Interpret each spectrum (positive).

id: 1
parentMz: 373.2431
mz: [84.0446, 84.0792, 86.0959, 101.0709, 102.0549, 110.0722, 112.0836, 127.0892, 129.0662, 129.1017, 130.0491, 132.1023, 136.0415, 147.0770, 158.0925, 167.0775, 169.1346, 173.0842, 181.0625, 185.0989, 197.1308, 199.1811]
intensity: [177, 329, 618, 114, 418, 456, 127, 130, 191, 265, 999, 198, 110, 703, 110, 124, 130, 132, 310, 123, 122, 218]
annotation: ["C4H6NO+", null, "C5H12N+", "C4H9N2O+", "C4H8NO2+", null, null, null, "C5H9N2O2+", "C6H13N2O+", "C5H8NO3+", "C6H14NO2+", null, null, "C6H12N3O2+", null, null, null, "C11H7N3+•", null, "C15H17+ loss of C2H16N4O5", null]
Ion formula probably C17H33N4O5+. It comes off at 2.4 min.
Possible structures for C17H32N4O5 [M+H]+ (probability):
Ile-Ile-Gln, CCC(C)C(N)C(=O)NC(C(=O)NC(CCC(N)=O)C(=O)O)C(C)CC (0.23)
Leu-Ile-Gln, CCC(C)C(NC(=O)C(N)CC(C)C)C(=O)NC(CCC(N)=O)C(=O)O (0.08)
Ile-Leu-Gln, CCC(C)C(N)C(=O)NC(CC(C)C)C(=O)NC(CCC(N)=O)C(=O)O (0.06)
Gln-Ile-Leu, CCC(C)C(NC(=O)C(N)CCC(N)=O)C(=O)NC(CC(C)C)C(=O)O (0.03)
Leu-Leu-Gln, CC(C)CC(N)C(=O)NC(CC(C)C)C(=O)NC(CCC(N)=O)C(=O)O (0.03)
something else (0.57)

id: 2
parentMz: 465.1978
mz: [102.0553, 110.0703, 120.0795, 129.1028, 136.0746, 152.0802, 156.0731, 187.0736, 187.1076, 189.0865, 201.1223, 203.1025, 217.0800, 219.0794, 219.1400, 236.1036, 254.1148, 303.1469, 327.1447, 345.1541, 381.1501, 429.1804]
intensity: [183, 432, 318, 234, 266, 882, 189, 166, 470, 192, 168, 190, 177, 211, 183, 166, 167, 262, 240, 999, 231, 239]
Mass differences fit C6H10O5 to 303.1469. Small ions: 129.1028 C6H13N2O+, 120.0795 C8H10N+, 110.0703 C5H8N3+, 102.0553 C4H8NO2+. Possible markers: 120.0795 (phenylalanine immonium), 110.0703 (histidine immonium). It comes off at 2.5 min.

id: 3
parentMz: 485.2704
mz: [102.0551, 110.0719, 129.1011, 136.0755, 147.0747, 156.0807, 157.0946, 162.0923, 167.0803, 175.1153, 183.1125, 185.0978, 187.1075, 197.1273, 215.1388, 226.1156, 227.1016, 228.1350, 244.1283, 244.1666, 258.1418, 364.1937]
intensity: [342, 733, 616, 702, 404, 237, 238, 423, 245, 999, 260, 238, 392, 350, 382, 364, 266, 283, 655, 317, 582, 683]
Small ions: 156.0807 C11H10N+, 136.0755 C8H10NO+, 102.0551 C4H8NO2+. Possible markers: 136.0755 (tyrosine immonium). It comes off at 2.5 min.

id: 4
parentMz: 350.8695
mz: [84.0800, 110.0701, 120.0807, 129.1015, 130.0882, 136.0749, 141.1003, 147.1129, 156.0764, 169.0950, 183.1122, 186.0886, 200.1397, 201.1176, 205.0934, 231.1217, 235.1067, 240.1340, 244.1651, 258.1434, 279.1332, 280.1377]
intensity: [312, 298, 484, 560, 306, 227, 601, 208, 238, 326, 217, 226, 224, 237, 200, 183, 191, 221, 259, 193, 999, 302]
Small ions: 120.0807 C8H10N+, 110.0701 C5H8N3+, 84.0800 C5H10N+. Possible markers: 120.0807 (phenylalanine immonium), 110.0701 (histidine immonium), 84.0800 (lysine or pipecolate immonium). It comes off at 2.4 min.

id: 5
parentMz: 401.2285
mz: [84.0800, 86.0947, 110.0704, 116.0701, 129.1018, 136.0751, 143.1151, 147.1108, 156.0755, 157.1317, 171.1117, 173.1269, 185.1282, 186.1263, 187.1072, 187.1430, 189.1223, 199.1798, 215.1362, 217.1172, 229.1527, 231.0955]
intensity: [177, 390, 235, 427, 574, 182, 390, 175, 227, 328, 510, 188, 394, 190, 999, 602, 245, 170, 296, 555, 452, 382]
Small ions: 156.0755 C6H10N3O2+, 116.0701 C5H10NO2+, 110.0704 C5H8N3+, 84.0800 C5H10N+. Possible markers: 110.0704 (histidine immonium), 84.0800 (lysine or pipecolate immonium). It comes off at 2.7 min.

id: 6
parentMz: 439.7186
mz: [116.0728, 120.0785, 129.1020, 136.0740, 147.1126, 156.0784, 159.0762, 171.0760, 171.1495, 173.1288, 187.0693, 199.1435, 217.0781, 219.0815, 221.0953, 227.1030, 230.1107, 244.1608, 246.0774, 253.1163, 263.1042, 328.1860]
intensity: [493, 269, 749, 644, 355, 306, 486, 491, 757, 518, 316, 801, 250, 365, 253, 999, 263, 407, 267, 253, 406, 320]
Small ions: 171.1495 C9H19N2O+. It comes off at 2.7 min.

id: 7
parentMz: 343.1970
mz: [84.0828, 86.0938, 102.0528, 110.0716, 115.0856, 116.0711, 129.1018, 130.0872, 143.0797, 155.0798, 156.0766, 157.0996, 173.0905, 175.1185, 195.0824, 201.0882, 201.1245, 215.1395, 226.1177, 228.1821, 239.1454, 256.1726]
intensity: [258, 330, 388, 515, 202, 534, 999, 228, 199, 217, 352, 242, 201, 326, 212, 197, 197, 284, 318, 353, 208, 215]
annotation: [null, null, null, "C5H8N3+", "C5H11N2O+", "C5H10NO2+", "C6H13N2O+", null, null, null, "C6H10N3O2+ loss of C9H17NO3", "C12H13+ loss of C3H14N4O5", "C7H13N2O3+ loss of C8H14N2O2", "C6H15N4O2+ loss of C9H12O3", null, null, "C12H15N3+•", "C10H19N2O3+ loss of C5H8N2O2", "C10H16N3O3+ loss of C5H11NO2", null, null, null]
Likely formula C15H26N4O5 ([M+H]+, ion C15H27N4O5+). A better scan would help confirm this. It comes off at 2.5 min.

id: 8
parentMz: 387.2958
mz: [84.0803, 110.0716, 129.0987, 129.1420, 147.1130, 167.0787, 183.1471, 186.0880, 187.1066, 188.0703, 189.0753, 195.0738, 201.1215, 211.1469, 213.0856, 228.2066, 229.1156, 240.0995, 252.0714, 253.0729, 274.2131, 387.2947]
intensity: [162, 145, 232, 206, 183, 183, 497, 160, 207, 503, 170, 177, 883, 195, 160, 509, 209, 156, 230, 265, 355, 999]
Small ions: 84.0803 C5H10N+. Possible markers: 84.0803 (lysine or pipecolate immonium). It comes off at 2.3 min.

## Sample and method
Source: Mus musculus
Mass spectrometer: maXis
Study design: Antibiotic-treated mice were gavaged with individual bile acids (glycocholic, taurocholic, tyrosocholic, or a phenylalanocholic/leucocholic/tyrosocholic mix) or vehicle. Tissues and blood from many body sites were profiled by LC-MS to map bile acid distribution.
Run details: method: C18 reverse phase, ESI positive, maXis Impact HD; extract: methanol-water (7:3); treatment: vehicle gavage; background: antibiotic treated (ampicillin, vancomycin, neomycin, metronidazole); health: healthy; material: duodenum
Title: Antibiotic Mice All Tissue
Repository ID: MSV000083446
